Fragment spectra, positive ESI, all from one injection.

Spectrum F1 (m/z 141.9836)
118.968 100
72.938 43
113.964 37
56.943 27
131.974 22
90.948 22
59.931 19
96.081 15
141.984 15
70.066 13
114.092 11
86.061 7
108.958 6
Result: Reads as chromium adduct ion (CrC2H6N2O2+). Eluted at 577 s.

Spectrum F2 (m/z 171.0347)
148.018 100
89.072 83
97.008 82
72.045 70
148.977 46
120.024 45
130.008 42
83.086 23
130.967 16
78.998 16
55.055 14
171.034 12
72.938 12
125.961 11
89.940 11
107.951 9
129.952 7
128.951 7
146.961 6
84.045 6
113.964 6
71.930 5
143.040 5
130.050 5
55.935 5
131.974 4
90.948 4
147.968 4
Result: Low-mass fragments fit 84.045 C4H6NO+. No confident formula. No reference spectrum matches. Eluted at 580 s.

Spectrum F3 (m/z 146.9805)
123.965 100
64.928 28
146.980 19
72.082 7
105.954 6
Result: Likely inorganic or metal-containing ion. A better scan would help confirm this. Eluted at 587 s.

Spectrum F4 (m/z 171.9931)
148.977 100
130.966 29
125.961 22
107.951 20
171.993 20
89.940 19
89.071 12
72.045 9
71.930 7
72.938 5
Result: Likely inorganic or metal-containing ion. Eluted at 588 s.

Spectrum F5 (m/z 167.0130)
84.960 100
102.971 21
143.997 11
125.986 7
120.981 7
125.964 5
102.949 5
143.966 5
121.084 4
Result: Likely inorganic or metal-containing ion. Eluted at 589 s.

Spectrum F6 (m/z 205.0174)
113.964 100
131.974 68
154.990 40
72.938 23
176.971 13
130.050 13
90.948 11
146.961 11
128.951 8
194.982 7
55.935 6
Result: Likely inorganic or metal-containing ion. Eluted at 590 s.

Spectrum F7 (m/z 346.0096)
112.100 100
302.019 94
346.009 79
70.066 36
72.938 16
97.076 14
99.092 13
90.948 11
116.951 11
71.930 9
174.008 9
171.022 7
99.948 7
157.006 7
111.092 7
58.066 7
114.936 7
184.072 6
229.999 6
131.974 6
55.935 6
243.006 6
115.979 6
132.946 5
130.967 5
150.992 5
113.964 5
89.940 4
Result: Reads as iron adduct ion (FeC10H14N2O8+). Eluted at 593 s.

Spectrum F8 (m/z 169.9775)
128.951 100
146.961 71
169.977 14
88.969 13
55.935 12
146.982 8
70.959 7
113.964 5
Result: Likely inorganic or metal-containing ion. Eluted at 593 s.

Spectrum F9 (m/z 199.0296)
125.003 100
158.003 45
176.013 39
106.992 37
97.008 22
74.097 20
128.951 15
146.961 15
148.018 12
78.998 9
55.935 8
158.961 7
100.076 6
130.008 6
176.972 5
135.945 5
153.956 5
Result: No confident formula. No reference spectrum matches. Eluted at 593 s.

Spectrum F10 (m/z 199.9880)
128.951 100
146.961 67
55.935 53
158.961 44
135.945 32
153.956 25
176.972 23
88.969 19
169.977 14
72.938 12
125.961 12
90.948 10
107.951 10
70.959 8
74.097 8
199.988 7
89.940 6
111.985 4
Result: Likely inorganic or metal-containing ion. Eluted at 597 s.

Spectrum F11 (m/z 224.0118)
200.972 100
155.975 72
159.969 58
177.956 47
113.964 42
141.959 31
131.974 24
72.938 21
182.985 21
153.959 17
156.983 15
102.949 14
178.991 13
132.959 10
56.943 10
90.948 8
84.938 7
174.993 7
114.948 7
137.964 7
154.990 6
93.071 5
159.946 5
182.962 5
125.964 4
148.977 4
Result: Likely inorganic or metal-containing ion. Eluted at 597 s.

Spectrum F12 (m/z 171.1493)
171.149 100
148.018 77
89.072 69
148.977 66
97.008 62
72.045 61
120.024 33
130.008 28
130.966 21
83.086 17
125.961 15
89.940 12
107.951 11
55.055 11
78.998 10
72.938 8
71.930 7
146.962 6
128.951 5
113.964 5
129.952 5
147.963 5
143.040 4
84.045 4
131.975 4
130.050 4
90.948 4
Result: Tentative composition C9H19N2O+. May be an in-source fragment. Much of the strong signal is not assigned to this ion. Eluted at 599 s.

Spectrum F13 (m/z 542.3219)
542.321 100 precursor
146.982 36 C2H5NaO4P+
86.097 20 C5H12N+
337.273 15 C19H38NaO3+
81.070 11 C6H9+
67.055 9 C5H7+
95.086 8 C7H11+
69.071 7 C5H9+
55.055 5 C4H7+
109.102 4 C8H13+
83.086 3 C6H11+
71.074 3
483.247 3
57.034 3 C3H5O+
93.070 3 C7H9+
79.055 2 C6H7+
97.102 2 C7H13+
91.055 2 C7H7+
107.086 2 C8H11+
104.107 2 C5H14NO+
Result: Probably LPC 18:2, C26H50NO7P, as [M+Na]+. Eluted at 599 s.

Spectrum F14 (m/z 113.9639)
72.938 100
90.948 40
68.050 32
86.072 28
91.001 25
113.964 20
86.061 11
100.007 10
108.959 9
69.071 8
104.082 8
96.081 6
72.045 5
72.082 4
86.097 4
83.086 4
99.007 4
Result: Reads as iron adduct ion (FeC2H4NO+). Eluted at 601 s.

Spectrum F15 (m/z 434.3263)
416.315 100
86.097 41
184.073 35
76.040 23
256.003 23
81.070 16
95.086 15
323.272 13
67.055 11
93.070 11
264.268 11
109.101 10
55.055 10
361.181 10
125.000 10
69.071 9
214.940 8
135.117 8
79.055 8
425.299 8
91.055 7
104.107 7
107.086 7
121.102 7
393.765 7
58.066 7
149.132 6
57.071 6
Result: Low-mass fragments fit 135.117 C10H15+, 121.102 C9H13+, 109.101 C8H13+, 107.086 C8H11+, 104.107 C5H14NO+, 95.086 C7H11+, 93.070 C7H9+, 91.055 C7H7+, 86.097 C5H12N+, 81.070 C6H9+, 79.055 C6H7+, 76.040 C2H6NO2+, 69.071 C5H9+, 67.055 C5H7+, 55.055 C4H7+. No confident formula. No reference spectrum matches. Eluted at 601 s.

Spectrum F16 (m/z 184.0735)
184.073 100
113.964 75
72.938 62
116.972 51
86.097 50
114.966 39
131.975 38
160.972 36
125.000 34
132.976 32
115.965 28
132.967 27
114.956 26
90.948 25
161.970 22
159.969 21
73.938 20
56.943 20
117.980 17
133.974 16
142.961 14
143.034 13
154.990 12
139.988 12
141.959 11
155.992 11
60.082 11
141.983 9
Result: Composition C5H15NO4P+; not identified further. May be an in-source fragment. Much of the strong signal is not assigned to this ion. Eluted at 602 s.

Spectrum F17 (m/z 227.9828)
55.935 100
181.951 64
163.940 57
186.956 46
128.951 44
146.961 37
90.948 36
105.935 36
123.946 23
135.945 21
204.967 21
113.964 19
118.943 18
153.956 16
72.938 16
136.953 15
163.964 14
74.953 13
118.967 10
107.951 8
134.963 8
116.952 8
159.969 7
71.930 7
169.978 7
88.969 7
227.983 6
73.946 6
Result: Likely inorganic or metal-containing ion. Eluted at 606 s.

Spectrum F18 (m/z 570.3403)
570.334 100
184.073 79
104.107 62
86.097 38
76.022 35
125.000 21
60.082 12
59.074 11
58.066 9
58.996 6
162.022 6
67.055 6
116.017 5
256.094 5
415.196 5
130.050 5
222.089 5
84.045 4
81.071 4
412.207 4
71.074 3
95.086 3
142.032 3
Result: Low-mass fragments fit 104.107 C5H14NO+, 86.097 C5H12N+, 84.045 C4H6NO+, 81.071 C6H9+, 67.055 C5H7+. Often a marker: 104.107 (choline); isomers are possible. No confident formula. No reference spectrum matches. Eluted at 608 s.

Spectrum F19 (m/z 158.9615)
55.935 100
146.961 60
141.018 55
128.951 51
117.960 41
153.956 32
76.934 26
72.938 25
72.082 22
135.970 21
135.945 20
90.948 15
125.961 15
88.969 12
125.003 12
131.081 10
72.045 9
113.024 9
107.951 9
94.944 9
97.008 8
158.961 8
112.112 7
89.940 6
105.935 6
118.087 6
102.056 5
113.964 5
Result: Reads as iron adduct ion (FeC3H5NO3+). Eluted at 611 s.

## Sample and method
Source: Homo sapiens
Study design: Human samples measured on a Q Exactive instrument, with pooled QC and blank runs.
Method: Q Exactive
Title: data grenoble-08-06-2020-blabla
Tags: chu
